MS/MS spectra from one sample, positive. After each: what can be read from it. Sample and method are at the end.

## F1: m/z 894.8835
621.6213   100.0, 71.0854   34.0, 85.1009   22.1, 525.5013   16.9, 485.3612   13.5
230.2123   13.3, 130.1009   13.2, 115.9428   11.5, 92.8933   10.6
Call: Not annotated.

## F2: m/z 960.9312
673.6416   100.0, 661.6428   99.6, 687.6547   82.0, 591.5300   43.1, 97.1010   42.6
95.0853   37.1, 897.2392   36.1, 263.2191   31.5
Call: Best ion formula, uncertain: C62H122NO5+.

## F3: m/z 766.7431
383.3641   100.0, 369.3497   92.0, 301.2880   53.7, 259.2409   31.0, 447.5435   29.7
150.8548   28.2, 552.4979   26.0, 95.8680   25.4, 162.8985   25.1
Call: Best ion formula, uncertain: C52H96NO2+.

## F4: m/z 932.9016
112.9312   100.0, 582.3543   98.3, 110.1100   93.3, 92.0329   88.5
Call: Best ion formula, uncertain: C60H118NO5+. This ion alone may not settle the call. Some main peaks are unassigned, so the spectrum may be mixed.

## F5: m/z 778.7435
369.3506   100.0 (C27H45+), 161.1321   11.0 (C12H17+), 135.1167   8.4 (C10H15+), 147.1163   7.4 (C11H15+), 243.2105   6.6 (C18H27+)
175.1477   6.4 (C13H19+), 83.0851   6.0 (C6H11+), 234.2826   5.7, 71.0857   5.6 (C5H11+), 203.1784   5.6 (C15H23+)
80.8762   4.4, 120.0809   4.3
Call: Tentatively the lipid CE 26:2 (C53H92O2, [M+NH4]+). Confidence 0.51.

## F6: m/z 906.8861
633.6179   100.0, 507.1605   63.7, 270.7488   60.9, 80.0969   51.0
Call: Best ion formula, uncertain: C58H116NO5+.

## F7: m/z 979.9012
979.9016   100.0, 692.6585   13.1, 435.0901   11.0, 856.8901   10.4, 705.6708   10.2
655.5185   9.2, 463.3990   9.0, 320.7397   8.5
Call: Ion formula C63H120NaO5+; adduct and structure open. This ion alone may not settle the call.

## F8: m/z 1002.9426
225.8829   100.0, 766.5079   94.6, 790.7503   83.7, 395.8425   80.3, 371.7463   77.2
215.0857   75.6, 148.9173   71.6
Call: Best ion formula, uncertain: C64H124NO6+. Some main peaks are unassigned, so the spectrum may be mixed.

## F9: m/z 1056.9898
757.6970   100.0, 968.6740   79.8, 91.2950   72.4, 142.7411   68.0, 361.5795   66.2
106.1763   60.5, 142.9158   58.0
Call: Best ion formula, uncertain: C68H130NO6+. Some main peaks are unassigned, so the spectrum may be mixed.

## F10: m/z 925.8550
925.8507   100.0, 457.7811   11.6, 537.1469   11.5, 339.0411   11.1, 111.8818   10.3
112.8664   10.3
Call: Ion formula C59H114NaO5+; adduct and structure open. This ion alone may not settle the call.

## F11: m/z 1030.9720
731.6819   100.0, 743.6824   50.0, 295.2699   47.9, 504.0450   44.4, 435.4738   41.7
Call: Best ion formula, uncertain: C66H128NO6+.

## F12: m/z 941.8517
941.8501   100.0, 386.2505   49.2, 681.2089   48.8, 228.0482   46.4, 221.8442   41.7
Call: Ion formula C59H114NaO6+; adduct and structure open. This ion alone may not settle the call. Some main peaks are unassigned, so the spectrum may be mixed.

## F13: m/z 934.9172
661.6456   100.0 (C44H85O3+), 647.6289   69.5 (C43H83O3+), 403.6813   54.0, 849.0724   50.7, 169.1942   42.2 (C12H25+)
Call: Best ion formula, uncertain: C60H120NO5+.

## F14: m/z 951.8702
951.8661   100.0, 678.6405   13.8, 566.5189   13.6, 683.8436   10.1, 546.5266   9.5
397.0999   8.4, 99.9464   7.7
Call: Ion formula C61H116NaO5+; adduct and structure open. This ion alone may not settle the call.

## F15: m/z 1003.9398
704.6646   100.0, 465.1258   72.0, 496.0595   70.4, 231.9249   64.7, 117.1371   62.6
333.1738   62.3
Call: Best ion formula, uncertain: C63H123N2O6+. This ion alone may not settle the call.

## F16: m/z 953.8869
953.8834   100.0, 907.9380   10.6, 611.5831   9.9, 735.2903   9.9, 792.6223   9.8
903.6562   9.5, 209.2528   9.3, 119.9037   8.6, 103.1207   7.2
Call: Best ion formula, uncertain: C61H118NaO5+. This ion alone may not settle the call.

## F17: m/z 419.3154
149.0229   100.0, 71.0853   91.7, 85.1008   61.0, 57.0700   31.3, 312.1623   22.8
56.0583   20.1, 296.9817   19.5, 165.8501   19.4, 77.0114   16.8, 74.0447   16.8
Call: Tentative formulas, best first: C26H43O4+ 0.61. The first would be C26H42O4 as [M+H]+. If C26H43O4+: main product ions: 149.0229 C8H5O3+, 85.1008 C6H13+, 71.0853 C5H11+, 57.0700 C4H9+. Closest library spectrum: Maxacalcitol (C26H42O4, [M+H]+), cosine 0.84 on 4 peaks; too weak to name it.

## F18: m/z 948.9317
675.6628   100.0 (C45H87O3+), 71.0854   24.2 (C5H11+), 85.1010   18.8 (C6H13+), 647.6309   18.2 (C43H83O3+), 565.5552   18.0 (C37H73O3+)
537.5233   11.8 (C35H69O3+), 97.1009   10.2 (C7H13+), 83.0855   8.5 (C6H11+), 661.6097   7.5, 579.5316   6.7 (C37H71O4+)
111.1165   5.2 (C8H15+), 109.1008   4.7 (C8H13+), 75.0741   4.7, 69.0698   4.7 (C5H9+), 689.6378   4.5
95.0852   4.4 (C7H11+), 99.1166   3.8, 391.3924   3.4
Call: Best ion formula, uncertain: C61H122NO5+.

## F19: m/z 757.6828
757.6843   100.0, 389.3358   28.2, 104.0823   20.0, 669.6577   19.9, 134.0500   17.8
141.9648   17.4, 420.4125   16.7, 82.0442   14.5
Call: Ion formula C51H90NaO2+; adduct and structure open. This ion alone may not settle the call.

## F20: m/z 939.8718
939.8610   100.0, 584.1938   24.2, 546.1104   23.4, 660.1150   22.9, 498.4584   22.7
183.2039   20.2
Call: Best ion formula, uncertain: C60H116NaO5+. This ion alone may not settle the call. Some main peaks are unassigned, so the spectrum may be mixed.

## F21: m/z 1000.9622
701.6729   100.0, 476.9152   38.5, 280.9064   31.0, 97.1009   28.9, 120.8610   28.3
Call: Best ion formula, uncertain: C65H126NO5+.

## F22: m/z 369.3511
369.3492   100.0 (C27H45+ precursor), 161.1319   30.2 (C12H17+), 81.0698   16.2 (C6H9+), 147.1161   15.3 (C11H15+), 150.9628   14.6
135.1164   14.4 (C10H15+), 243.2091   12.8 (C18H27+ (loss of C9H18)), 149.1319   12.6 (C11H17+), 254.8978   12.2, 271.8300   11.7
102.1038   11.1, 221.0387   9.8, 174.8597   9.8, 95.0847   9.6 (C7H11+), 70.8848   8.7
Call: Best ion formula, uncertain: C27H45+. Confidence 0.82.

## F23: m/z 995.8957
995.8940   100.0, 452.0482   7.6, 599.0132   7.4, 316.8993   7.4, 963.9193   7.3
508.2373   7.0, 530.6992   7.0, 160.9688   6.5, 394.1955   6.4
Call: Ion formula C63H120NaO6+; adduct and structure open. This ion alone may not settle the call.

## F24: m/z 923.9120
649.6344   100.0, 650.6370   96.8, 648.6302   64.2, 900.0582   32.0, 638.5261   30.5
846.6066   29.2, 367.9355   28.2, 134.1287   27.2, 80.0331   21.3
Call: Best ion formula, uncertain: C58H119N2O5+. This ion alone may not settle the call.

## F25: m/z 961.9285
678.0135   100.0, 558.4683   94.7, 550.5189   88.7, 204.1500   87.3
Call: Ion formula C61H121N2O5+; adduct and structure open. This ion alone may not settle the call. Some main peaks are unassigned, so the spectrum may be mixed.

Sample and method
Source: Homo sapiens
MS platform: Thermo Q Exactive Orbitrap
Strain: CWR22res
Material: prostate cancer cells
Genotype: THEM6 overexpression
Extract: butanol-methanol 1:1
Sample metadata: chromatography: Reversed phase; Acquity CSH C18 (100 x 2.1mm, 1.7um); condition: CWR22res_T6_OE
Dataset: THEM6-mediated lipid remodelling sustains stress resistance in cancer (Part 3)
